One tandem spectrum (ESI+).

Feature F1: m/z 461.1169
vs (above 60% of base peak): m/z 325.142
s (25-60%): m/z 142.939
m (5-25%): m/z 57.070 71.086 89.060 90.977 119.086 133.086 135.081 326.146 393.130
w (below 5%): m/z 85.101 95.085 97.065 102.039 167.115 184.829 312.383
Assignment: Fragments with one fitting formula: 135.081 C9H11O+, 133.086 C6H13O3+, 119.086 C9H11+, 89.060 C4H9O2+, 71.086 C5H11+, 57.070 C4H9+. Commonly read as 89.060 (polyethylene glycol unit), though other structures fit. No formula scored well. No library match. Eluted at 5.5 min.

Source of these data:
Organism: Homo sapiens
MS platform: Q Exactive
This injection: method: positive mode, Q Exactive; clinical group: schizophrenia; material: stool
Title: Schizophrenia and aging study
